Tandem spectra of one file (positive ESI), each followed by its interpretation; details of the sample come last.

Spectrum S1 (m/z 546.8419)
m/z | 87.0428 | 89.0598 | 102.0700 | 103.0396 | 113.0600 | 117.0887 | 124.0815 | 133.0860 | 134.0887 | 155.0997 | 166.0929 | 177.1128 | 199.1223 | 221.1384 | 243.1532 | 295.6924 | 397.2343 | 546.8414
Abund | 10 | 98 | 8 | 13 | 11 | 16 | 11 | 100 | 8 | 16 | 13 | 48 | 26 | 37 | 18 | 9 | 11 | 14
Low-mass fragments fit 113.0600 C6H9O2+, 103.0396 C4H7O3+, 89.0598 C4H9O2+. Retention time: 3.7 min.

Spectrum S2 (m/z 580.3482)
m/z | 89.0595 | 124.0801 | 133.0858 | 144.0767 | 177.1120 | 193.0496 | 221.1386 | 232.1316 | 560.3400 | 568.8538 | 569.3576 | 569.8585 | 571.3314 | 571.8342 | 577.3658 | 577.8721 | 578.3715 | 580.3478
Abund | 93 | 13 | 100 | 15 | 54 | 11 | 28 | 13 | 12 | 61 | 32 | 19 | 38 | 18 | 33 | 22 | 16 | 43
Neutral losses: HF to 560.3400. Low-mass fragments fit 89.0595 C4H9O2+. Retention time: 3.7 min.

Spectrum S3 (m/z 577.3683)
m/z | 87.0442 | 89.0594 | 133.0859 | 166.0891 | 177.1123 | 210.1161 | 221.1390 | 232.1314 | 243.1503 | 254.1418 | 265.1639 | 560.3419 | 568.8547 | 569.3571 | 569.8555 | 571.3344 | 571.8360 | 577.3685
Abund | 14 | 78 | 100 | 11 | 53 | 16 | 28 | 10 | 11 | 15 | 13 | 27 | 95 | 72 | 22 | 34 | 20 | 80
Neutral losses: NH3 to 560.3419. Low-mass fragments fit 89.0594 C4H9O2+, 87.0442 C4H7O2+. Retention time: 3.7 min.

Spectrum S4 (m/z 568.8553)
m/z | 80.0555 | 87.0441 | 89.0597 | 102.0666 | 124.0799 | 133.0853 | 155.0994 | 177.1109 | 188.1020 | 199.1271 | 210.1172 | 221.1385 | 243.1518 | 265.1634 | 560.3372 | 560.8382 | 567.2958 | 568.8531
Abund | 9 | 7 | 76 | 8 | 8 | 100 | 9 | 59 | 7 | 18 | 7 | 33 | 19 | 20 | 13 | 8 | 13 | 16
Low-mass fragments fit 89.0597 C4H9O2+, 87.0441 C4H7O2+. Retention time: 3.7 min.

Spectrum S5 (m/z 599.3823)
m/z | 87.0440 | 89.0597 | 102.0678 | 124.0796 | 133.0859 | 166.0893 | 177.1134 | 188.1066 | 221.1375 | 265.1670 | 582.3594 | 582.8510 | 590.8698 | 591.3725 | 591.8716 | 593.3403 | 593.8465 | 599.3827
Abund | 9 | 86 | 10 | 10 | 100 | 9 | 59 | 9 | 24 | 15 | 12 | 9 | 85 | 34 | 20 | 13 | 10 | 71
Low-mass fragments fit 89.0597 C4H9O2+, 87.0440 C4H7O2+. Retention time: 3.7 min.

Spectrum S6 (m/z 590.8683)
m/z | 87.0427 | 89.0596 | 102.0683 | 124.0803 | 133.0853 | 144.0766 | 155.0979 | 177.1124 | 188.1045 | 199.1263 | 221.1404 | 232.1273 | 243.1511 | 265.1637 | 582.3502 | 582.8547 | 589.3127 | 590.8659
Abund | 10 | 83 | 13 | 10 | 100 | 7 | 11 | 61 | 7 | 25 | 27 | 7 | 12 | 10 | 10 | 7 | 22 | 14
Low-mass fragments fit 89.0596 C4H9O2+. Retention time: 3.7 min.

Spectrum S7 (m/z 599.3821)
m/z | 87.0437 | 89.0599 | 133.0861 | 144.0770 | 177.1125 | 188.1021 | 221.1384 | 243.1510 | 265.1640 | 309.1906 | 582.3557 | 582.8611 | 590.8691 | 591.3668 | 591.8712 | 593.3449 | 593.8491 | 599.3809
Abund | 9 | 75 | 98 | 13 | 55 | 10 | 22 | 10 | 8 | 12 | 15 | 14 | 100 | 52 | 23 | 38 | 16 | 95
Neutral losses: NH3 to 582.3557. Low-mass fragments fit 89.0599 C4H9O2+, 87.0437 C4H7O2+. Retention time: 3.7 min.

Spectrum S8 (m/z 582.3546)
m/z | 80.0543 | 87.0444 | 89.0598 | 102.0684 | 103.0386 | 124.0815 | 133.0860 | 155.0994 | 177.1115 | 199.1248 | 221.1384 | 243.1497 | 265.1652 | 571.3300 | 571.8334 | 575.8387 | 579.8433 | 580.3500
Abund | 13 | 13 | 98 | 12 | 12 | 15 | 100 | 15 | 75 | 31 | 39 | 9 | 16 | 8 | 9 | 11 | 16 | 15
Candidate ion formulas, none certain: C31H53NO7P+ 0.53. Top candidate: [M+H]+ of C31H52NO7P. Under C31H53NO7P+: assigned ions: 103.0386 C4H7O3+, 87.0444 C4H7O2+. Retention time: 3.7 min.

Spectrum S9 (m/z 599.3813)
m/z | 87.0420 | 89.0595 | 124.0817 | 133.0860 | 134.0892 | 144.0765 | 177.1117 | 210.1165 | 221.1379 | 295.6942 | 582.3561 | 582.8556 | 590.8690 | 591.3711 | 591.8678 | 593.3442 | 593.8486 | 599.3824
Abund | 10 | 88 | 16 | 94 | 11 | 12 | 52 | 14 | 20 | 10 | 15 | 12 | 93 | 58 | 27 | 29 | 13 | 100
Neutral losses: NH3 to 582.3561. Low-mass fragments fit 89.0595 C4H9O2+. Retention time: 3.7 min.

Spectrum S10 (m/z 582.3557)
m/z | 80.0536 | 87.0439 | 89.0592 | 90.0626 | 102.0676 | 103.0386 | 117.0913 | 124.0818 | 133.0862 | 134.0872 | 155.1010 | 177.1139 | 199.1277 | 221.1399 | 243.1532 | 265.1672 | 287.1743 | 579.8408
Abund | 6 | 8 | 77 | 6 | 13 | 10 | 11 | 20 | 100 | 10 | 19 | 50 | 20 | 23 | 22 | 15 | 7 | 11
Low-mass fragments fit 117.0913 C6H13O2+, 103.0386 C4H7O3+, 89.0592 C4H9O2+, 87.0439 C4H7O2+. Retention time: 3.7 min.

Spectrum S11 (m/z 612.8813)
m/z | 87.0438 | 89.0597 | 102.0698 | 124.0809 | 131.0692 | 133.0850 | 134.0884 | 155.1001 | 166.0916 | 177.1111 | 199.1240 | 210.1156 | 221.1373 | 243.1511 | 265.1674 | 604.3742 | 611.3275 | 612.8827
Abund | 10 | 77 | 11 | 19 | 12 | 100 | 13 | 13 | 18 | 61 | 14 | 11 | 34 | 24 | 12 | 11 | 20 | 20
Low-mass fragments fit 89.0597 C4H9O2+, 87.0438 C4H7O2+. Retention time: 3.7 min.

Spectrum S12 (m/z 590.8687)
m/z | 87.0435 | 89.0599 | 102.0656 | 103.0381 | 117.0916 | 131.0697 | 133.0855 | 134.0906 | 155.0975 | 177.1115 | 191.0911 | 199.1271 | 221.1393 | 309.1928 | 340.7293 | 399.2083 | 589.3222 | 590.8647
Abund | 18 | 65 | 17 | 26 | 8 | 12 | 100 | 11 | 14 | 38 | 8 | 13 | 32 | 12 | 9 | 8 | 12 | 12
Low-mass fragments fit 117.0916 C6H13O2+, 103.0381 C4H7O3+, 102.0656 C3H8N3O+, 89.0599 C4H9O2+, 87.0435 C4H7O2+. Retention time: 3.7 min.

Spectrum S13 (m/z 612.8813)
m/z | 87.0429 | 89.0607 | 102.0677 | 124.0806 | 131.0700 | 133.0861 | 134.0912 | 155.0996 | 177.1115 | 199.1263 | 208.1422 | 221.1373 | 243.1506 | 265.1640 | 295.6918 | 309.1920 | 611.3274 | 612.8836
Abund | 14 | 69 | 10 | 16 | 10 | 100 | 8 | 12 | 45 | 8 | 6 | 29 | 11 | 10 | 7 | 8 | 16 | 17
Low-mass fragments fit 87.0429 C4H7O2+. Retention time: 3.7 min.

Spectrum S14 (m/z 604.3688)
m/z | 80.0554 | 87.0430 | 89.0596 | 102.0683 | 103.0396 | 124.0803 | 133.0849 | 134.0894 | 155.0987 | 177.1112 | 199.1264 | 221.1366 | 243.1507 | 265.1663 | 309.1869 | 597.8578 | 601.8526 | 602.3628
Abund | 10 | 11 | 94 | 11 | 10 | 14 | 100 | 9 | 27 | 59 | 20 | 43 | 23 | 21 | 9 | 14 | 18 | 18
The ion is C30H54NO11+. A better scan would help confirm this. Confidence 0.94. Retention time: 3.7 min.
Peak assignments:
- 87.0430 C4H7O2+
- 89.0596 C4H9O2+
- 103.0396 C4H7O3+
- 221.1366 C10H21O5+
- 265.1663 C15H23NO3+•

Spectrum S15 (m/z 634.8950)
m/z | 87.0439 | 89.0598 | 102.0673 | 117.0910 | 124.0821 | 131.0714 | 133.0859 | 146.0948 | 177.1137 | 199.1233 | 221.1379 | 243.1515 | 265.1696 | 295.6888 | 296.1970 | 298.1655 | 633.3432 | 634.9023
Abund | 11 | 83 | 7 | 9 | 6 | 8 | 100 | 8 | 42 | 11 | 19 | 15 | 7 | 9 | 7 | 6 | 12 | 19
Low-mass fragments fit 117.0910 C6H13O2+, 89.0598 C4H9O2+, 87.0439 C4H7O2+. Retention time: 3.7 min.

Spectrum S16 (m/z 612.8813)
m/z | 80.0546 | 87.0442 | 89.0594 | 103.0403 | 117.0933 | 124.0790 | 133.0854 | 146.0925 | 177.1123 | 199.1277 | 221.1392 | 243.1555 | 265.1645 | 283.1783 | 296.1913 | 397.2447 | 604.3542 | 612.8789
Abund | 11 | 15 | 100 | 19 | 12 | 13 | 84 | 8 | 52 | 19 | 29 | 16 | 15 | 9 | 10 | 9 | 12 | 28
Low-mass fragments fit 89.0594 C4H9O2+, 87.0442 C4H7O2+. Retention time: 3.8 min.

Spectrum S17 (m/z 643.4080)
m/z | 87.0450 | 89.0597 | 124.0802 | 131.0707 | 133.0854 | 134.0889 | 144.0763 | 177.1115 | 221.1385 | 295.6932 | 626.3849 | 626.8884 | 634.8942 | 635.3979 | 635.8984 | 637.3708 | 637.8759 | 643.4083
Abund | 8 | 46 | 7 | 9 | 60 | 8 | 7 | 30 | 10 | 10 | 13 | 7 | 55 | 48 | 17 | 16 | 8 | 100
Ion formula probably C34H59O11+. A better scan would help confirm this. Retention time: 3.8 min.

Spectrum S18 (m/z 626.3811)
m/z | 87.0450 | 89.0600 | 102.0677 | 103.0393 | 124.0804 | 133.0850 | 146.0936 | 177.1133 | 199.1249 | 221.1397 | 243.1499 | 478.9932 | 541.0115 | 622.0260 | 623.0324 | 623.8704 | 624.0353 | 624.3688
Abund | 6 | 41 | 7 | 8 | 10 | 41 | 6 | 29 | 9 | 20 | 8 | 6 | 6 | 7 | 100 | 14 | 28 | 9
Low-mass fragments fit 103.0393 C4H7O3+, 89.0600 C4H9O2+. Retention time: 3.8 min.

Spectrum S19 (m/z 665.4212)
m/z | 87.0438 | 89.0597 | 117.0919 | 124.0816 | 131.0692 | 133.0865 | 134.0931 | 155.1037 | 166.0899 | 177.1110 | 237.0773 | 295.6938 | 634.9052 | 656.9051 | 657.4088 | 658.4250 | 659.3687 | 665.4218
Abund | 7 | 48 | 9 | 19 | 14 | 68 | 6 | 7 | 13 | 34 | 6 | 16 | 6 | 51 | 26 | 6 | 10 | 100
Ion formula probably C32H66KO11+. A better scan would help confirm this. Confidence 0.69. Retention time: 3.8 min.
Peak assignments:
- 87.0438 C4H7O2+
- 89.0597 C4H9O2+
- 131.0692 C6H11O3+
- 665.4218 precursor
Chance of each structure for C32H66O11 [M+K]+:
- CCCCCCCCCCCCOCCOCCOCCOCCOCCOCCOCCOCCOCCOCCO 24%
- something else 76%

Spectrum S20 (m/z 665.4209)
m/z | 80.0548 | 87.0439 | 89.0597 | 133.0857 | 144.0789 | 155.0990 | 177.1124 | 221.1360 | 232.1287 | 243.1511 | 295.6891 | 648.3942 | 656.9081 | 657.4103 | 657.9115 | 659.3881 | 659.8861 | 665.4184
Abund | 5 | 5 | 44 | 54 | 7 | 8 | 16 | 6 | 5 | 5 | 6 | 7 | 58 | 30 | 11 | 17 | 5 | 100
Ion formula probably C32H66KO11+. A better scan would help confirm this. Retention time: 3.8 min.

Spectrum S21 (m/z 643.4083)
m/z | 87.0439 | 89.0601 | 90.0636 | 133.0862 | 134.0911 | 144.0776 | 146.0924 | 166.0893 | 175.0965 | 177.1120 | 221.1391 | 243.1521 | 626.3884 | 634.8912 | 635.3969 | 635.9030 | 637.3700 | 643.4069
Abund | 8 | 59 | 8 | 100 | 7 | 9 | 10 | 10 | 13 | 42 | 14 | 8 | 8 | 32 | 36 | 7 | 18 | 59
Ion formula probably C34H59O11+. A better scan would help confirm this. Confidence 0.66. Retention time: 3.8 min.
Peak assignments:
- 87.0439 C4H7O2+
- 89.0601 C4H9O2+
- 175.0965 C8H15O4+
- 221.1391 C10H21O5+
- 643.4069 precursor

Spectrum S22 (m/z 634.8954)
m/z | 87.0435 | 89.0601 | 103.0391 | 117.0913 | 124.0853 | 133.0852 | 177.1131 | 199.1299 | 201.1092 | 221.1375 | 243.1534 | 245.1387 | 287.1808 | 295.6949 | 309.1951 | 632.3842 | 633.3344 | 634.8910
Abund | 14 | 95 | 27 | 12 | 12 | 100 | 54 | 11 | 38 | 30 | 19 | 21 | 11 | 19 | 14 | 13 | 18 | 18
Low-mass fragments fit 117.0913 C6H13O2+, 103.0391 C4H7O3+, 89.0601 C4H9O2+, 87.0435 C4H7O2+. Retention time: 3.8 min.

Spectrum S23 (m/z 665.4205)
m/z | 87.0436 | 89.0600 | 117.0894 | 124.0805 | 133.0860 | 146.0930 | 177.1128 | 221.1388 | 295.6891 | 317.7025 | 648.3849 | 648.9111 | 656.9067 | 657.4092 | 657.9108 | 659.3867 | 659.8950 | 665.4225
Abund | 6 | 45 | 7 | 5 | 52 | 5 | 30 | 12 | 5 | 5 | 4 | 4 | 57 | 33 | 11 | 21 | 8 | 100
Ion formula probably C32H66KO11+. A better scan would help confirm this. Confidence 0.66. Retention time: 3.8 min.
Peak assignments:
- 87.0436 C4H7O2+
- 89.0600 C4H9O2+
- 221.1388 C10H21O5+
- 665.4225 precursor
Chance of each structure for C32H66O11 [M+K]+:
- CCCCCCCCCCCCOCCOCCOCCOCCOCCOCCOCCOCCOCCOCCO 24%
- something else 76%

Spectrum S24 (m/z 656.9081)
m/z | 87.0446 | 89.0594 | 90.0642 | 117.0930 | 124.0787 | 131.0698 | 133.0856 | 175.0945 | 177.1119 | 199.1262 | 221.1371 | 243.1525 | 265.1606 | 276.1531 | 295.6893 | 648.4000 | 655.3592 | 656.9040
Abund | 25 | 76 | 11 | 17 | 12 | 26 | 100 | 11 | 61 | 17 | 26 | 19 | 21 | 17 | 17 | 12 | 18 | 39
Low-mass fragments fit 89.0594 C4H9O2+, 87.0446 C4H7O2+. Retention time: 3.8 min.

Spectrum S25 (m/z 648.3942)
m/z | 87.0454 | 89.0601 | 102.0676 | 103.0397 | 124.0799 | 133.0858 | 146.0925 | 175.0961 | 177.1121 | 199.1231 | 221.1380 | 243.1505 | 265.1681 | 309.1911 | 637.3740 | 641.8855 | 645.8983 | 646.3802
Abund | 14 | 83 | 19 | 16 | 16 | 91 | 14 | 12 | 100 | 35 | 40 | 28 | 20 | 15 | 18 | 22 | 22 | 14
Ion formula probably C32H58NO12+. A better scan would help confirm this. Confidence 0.79. Retention time: 3.8 min.
Peak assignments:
- 89.0601 C4H9O2+
- 103.0397 C4H7O3+
- 175.0961 C8H15O4+
- 221.1380 C10H21O5+
- 265.1681 C15H23NO3+•
- 309.1911 C14H29O7+

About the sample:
Sample origin: Homo sapiens
Acquired on: maXis impact HD
Preparation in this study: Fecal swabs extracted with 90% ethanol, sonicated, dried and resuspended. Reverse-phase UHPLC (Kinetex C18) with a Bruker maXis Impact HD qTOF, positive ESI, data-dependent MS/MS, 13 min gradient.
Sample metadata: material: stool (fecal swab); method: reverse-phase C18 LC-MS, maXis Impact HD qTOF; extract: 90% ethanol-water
Study: American Gut Phase 1 - Metabolomics
MassIVE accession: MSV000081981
